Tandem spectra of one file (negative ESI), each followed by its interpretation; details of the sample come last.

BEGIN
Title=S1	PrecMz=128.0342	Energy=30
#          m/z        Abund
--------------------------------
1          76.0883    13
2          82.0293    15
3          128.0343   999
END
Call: Composition C5H6NO3-; not identified further. This scan alone may not settle the call. Estimated probability 0.98. It comes off at 3.2 min.

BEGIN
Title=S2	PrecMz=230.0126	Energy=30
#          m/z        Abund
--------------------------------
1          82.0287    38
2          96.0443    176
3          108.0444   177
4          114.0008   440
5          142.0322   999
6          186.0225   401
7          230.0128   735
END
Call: Neutral losses: CO2 to 186.0225. Tentatively O=C(O)C1CSC2(C(=O)O)CCC(=O)N12 (C8H9NO5S, [M-H]-). Likely class: Carboxylic acids and derivatives. Estimated probability 0.54. It comes off at 3.2 min.
Chance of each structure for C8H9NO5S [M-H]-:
  O=C(O)C1CSC2(C(=O)O)CCC(=O)N12, p=0.54
  something else, p=0.46

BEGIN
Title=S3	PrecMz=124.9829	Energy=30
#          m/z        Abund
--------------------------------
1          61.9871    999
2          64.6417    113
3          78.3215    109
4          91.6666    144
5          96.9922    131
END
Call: Reads as inorganic or metal-containing ion. This scan alone may not settle the call. Estimated probability 0.78. It comes off at 3.2 min.

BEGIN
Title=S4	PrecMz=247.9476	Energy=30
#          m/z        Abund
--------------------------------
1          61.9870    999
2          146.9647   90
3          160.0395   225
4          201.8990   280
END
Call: Reads as inorganic or metal-containing ion. Estimated probability 0.80. It comes off at 3.2 min.

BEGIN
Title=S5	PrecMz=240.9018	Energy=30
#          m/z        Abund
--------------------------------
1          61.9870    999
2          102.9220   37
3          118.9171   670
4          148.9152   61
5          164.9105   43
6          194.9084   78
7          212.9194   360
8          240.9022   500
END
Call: Reads as inorganic or metal-containing ion. Estimated probability 0.80. It comes off at 3.3 min.

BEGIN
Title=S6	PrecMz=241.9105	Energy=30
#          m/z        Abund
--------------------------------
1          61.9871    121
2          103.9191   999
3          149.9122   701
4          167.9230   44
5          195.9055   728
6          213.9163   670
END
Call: Reads as inorganic or metal-containing ion. Estimated probability 0.80. The spectrum may be mixed. It comes off at 3.3 min.

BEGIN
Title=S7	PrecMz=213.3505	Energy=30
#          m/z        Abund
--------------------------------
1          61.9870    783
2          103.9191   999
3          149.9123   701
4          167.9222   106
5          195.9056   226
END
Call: Reads as inorganic or metal-containing ion. Estimated probability 0.80. The spectrum may be mixed. It comes off at 3.3 min.

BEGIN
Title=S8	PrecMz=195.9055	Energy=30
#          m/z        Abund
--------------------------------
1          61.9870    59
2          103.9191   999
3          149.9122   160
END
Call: Reads as inorganic or metal-containing ion. Estimated probability 0.80. It comes off at 3.4 min.

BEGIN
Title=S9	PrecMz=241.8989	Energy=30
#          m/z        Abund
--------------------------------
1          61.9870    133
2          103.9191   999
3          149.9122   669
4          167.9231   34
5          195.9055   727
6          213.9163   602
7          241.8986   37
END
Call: Reads as inorganic or metal-containing ion. Estimated probability 0.80. It comes off at 3.4 min.

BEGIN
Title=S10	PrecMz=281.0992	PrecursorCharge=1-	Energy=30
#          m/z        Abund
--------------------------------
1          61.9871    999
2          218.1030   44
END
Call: Composition C9H17N2O8-; not identified further. Estimated probability 0.96. It comes off at 3.4 min.

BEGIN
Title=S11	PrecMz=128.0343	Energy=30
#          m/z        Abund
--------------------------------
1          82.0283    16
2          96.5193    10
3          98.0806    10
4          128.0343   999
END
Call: Neutral losses: CH2O2 to 82.0283. Composition C5H6NO3-; not identified further. It comes off at 3.4 min.

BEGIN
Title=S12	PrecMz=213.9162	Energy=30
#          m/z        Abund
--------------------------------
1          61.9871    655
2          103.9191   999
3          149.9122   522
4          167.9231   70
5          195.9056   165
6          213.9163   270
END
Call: Reads as inorganic or metal-containing ion. Estimated probability 0.80. It comes off at 3.4 min.

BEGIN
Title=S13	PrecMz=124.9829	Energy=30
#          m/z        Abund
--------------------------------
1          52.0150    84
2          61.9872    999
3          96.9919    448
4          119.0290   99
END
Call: Reads as inorganic or metal-containing ion. This scan alone may not settle the call. Estimated probability 0.78. It comes off at 3.4 min.

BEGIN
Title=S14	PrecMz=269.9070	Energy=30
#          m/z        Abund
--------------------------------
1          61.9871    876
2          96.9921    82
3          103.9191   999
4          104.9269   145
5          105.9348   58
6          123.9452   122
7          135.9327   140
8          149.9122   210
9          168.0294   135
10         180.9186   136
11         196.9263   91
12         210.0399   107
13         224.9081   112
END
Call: Reads as inorganic or metal-containing ion. Estimated probability 0.80. It comes off at 3.4 min.

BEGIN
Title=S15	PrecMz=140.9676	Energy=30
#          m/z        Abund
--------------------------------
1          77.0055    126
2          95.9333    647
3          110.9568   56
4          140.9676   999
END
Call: Reads as inorganic or metal-containing ion. Estimated probability 0.80. It comes off at 3.4 min.

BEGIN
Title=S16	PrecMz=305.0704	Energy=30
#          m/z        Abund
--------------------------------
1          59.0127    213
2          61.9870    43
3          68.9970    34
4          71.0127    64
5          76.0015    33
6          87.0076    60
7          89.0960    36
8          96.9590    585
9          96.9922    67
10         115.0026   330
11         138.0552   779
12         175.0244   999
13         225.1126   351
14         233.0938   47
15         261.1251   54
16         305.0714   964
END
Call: Neutral losses: SO3 to 225.1126. Low-mass fragments fit 115.0026 C4H3O4-, 87.0076 C3H3O3-, 71.0127 C3H3O2-, 59.0127 C2H3O2-. It comes off at 3.4 min.

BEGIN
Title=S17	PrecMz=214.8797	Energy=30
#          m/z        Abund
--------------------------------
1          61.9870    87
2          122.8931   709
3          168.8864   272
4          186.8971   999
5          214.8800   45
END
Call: Reads as inorganic or metal-containing ion. Estimated probability 0.80. It comes off at 3.4 min.

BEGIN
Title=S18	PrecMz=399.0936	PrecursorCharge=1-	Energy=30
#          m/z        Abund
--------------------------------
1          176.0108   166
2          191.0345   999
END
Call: Composition C17H19O11-; not identified further. Estimated probability 0.96. It comes off at 3.4 min.

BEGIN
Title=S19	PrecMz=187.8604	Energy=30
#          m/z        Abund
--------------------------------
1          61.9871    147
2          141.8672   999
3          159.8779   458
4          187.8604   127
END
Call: Reads as inorganic or metal-containing ion. Estimated probability 0.80. It comes off at 3.5 min.

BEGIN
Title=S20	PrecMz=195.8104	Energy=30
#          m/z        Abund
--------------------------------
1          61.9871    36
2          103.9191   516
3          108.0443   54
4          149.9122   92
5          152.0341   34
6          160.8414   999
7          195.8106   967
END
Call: Reads as inorganic or metal-containing ion. This scan alone may not settle the call. Estimated probability 0.78. It comes off at 3.5 min.

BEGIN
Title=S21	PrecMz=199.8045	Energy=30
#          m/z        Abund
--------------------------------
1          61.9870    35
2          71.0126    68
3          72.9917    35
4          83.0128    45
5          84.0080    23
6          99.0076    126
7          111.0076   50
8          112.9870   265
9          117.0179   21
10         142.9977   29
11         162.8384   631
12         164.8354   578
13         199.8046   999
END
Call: Reads as inorganic or metal-containing ion. Estimated probability 0.80. It comes off at 3.5 min.

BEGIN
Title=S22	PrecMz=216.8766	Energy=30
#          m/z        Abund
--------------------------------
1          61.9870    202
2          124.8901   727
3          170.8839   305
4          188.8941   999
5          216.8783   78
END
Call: Reads as inorganic or metal-containing ion. Estimated probability 0.80. It comes off at 3.5 min.

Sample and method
Species: Arabidopsis thaliana
MS platform: Thermo Q Exactive HF hybrid Orbitrap
Run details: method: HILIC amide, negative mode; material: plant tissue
Data set: Arabidopsis Nit1 knockout metabolomics
Repository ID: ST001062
